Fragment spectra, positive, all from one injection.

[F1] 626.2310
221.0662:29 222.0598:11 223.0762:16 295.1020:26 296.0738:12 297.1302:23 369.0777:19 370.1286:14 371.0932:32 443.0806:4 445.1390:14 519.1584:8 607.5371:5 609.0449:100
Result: Reads as siloxane background ion. A better scan would help confirm this. Confidence 0.93. It comes off at 3746 s.

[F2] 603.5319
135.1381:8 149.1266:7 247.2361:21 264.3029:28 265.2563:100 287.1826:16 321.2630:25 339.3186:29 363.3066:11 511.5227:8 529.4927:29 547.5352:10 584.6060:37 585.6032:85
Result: Composition C39H71O4+; not identified further. A better scan would help confirm this. It comes off at 3747 s.

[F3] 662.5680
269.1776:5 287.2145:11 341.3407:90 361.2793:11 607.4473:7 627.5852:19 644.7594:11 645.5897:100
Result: Composition C41H76NO5+; not identified further. A better scan would help confirm this. Much of the strong signal is not assigned to this ion. It comes off at 3750 s.

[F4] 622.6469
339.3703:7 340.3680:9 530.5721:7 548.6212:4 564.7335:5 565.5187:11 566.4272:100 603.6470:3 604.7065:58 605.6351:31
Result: Ion formula probably C41H84NO2+. A better scan would help confirm this. Much of the strong signal is not assigned to this ion. It comes off at 3754 s.

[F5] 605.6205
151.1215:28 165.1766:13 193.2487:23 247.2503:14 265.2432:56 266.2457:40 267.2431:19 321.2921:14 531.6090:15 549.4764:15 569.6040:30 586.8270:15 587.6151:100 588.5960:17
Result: Ion formula probably C41H81O2+. A better scan would help confirm this. It comes off at 3764 s.

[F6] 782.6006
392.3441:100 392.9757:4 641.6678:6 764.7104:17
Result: Likely the lipid PE 40:2 (C45H86NO8P, [M+H-H2O]+). Confidence 0.72. It comes off at 3770 s.

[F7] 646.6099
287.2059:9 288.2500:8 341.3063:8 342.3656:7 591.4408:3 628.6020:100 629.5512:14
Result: Ion formula probably C42H80NO3+. Confidence 0.79. It comes off at 3775 s.
Peak formulas, by exact mass: m/z 628.6020 C42H78NO2+ loss of H2O

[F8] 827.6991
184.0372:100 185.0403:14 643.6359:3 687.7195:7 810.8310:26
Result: Ion formula probably C48H95N2O8+. A better scan would help confirm this. It comes off at 3776 s.

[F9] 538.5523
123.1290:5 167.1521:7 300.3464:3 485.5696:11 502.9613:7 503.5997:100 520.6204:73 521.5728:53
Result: Ion formula probably C35H72NO2+. A better scan would help confirm this. Much of the strong signal is not assigned to this ion. It comes off at 3785 s.

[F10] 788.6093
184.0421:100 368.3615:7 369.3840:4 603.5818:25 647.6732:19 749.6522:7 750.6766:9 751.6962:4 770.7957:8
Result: Ion formula probably C44H87NO8P+. A better scan would help confirm this. Confidence 0.75. It comes off at 3789 s.
Peak formulas, by exact mass: m/z 603.5818 C37H80O3P+

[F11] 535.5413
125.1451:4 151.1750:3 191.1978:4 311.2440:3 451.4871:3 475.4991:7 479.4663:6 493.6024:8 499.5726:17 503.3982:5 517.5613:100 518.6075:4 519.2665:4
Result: Ion formula probably C36H71O2+. This ion alone may not settle the call. It comes off at 3793 s.

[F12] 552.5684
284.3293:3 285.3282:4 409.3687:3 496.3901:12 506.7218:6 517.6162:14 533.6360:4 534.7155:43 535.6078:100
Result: Ion formula probably C36H74NO2+. It comes off at 3794 s.

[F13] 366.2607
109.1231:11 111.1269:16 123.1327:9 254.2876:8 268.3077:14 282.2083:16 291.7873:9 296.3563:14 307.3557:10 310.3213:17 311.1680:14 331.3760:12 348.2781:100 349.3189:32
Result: Ion formula probably C21H36NO4+. A better scan would help confirm this. It comes off at 3797 s.

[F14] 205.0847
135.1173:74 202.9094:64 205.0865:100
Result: Ion formula probably C12H13O3+. A better scan would help confirm this. It comes off at 3800 s.

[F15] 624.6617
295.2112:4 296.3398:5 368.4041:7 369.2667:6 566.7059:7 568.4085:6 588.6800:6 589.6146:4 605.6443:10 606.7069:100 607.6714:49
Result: Composition C41H86NO2+; not identified further. A better scan would help confirm this. It comes off at 3809 s.

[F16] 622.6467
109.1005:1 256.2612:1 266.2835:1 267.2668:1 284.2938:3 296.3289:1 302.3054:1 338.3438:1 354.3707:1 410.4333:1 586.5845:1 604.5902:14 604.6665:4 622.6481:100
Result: Ion formula probably C41H84NO2+. It comes off at 3813 s.

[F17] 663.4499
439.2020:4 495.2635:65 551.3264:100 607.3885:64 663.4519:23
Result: Likely Tris(2,4-di-tert-butylphenyl)phosphate, CC(C)(C)c1ccc(OP(=O)(Oc2ccc(C(C)(C)C)cc2C(C)(C)C)Oc2ccc(C(C)(C)C)cc2C(C)(C)C)c(C(C)(C)C)c1 or a close isomer (C42H63O4P, [M+H]+). Likely class: Organic phosphoric acids and derivatives. Confidence 0.75. It comes off at 3814 s.
Peak formulas, by exact mass: m/z 663.4519 C42H64O4P+ precursor | m/z 607.3885 C38H56O4P+ loss of C4H8 | m/z 551.3264 C34H48O4P+ | m/z 495.2635 C30H40O4P+ | m/z 439.2020 C26H32O4P+
Ranked candidates for C42H63O4P [M+H]+: Tris(2,4-di-tert-butylphenyl)phosphate, CC(C)(C)c1ccc(OP(=O)(Oc2ccc(C(C)(C)C)cc2C(C)(C)C)Oc2ccc(C(C)(C)C)cc2C(C)(C)C)c(C(C)(C)C)c1 0.40 | tris(3,5-ditert-butylphenyl) phosphate, CC(C)(C)c1cc(OP(=O)(Oc2cc(C(C)(C)C)cc(C(C)(C)C)c2)Oc2cc(C(C)(C)C)cc(C(C)(C)C)c2)cc(C(C)(C)C)c1 0.04 | other 0.56

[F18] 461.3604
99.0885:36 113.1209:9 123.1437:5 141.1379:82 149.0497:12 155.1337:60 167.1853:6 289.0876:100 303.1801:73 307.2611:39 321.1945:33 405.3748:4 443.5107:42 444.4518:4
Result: Composition C29H49O4+; not identified further. A better scan would help confirm this. Much of the strong signal is not assigned to this ion. It comes off at 3815 s.

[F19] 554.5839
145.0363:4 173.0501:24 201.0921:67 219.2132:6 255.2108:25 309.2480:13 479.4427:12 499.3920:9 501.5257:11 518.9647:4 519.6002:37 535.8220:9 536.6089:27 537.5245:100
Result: Ion formula probably C36H76NO2+. A better scan would help confirm this. It comes off at 3817 s.

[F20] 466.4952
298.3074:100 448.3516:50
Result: Ion formula probably C31H64NO+. A better scan would help confirm this. It comes off at 3822 s.

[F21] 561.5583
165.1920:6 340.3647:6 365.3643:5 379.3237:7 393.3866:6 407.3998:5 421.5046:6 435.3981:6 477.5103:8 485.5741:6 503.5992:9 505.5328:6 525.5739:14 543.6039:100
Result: Ion formula probably C38H73O2+. A better scan would help confirm this. It comes off at 3829 s.

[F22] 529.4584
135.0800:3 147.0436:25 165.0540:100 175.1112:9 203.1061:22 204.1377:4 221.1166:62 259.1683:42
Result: Tentatively CCCCCCCCCCCCCCCCCCOC(=O)C=Cc1cc(C(C)(C)C)c(O)c(C(C)(C)C)c1 or a related isomer (C35H60O3, [M+H]+). Likely class: Fatty Acyls. Confidence 0.70. It comes off at 3836 s.
Peak formulas, by exact mass: m/z 259.1683 C17H23O2+ | m/z 221.1166 C13H17O3+ | m/z 203.1061 C13H15O2+ | m/z 175.1112 C12H15O+ | m/z 165.0540 C9H9O3+ | m/z 147.0436 C9H7O2+
Ranked candidates for C35H60O3 [M+H]+: CCCCCCCCCCCCCCCCCCOC(=O)C=Cc1cc(C(C)(C)C)c(O)c(C(C)(C)C)c1 0.70 | other 0.30

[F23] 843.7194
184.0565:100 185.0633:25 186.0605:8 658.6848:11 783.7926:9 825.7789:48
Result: Ion formula probably C49H98N2O6P+. What was isolated is the M+2 isotope of that ion. It comes off at 3838 s.

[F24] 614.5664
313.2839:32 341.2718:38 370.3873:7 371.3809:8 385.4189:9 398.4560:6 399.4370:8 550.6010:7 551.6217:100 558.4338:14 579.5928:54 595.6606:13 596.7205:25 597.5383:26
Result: Ion formula probably C37H76NO5+. A better scan would help confirm this. Much of the strong signal is not assigned to this ion. It comes off at 3850 s.

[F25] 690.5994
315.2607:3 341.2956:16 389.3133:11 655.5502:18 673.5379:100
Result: Ion formula probably C43H80NO5+. Much of the strong signal is not assigned to this ion. It comes off at 3851 s.

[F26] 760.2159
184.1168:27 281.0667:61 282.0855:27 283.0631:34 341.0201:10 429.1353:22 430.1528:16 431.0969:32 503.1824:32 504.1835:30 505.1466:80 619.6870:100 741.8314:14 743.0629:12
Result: Reads as siloxane background ion. A better scan would help confirm this. Confidence 0.93. It comes off at 3853 s.

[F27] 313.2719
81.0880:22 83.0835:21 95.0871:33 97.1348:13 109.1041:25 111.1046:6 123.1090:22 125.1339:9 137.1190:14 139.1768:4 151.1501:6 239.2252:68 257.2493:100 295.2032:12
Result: Composition C19H37O3+; not identified further. A better scan would help confirm this. It comes off at 3860 s.

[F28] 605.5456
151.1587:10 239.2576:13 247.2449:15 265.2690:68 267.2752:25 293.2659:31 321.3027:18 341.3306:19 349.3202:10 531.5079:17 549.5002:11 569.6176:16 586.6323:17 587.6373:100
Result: Composition C39H73O4+; not identified further. A better scan would help confirm this. It comes off at 3861 s.

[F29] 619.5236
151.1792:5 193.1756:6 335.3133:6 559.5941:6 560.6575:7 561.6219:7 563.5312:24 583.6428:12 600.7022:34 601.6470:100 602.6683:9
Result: Reads as inorganic or metal-containing ion. Confidence 0.65. It comes off at 3861 s.

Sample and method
Organism: Homo sapiens
Instrument: LTQ Orbitrap Velos
Sample metadata: treatment: icMERS-CoV infection; extract: MPLEx chloroform phase (lipids); material: primary human microvascular endothelial cells; method: lipidomics, positive mode, HSS T3 column, LTQ Orbitrap Velos; time: 48 h
Data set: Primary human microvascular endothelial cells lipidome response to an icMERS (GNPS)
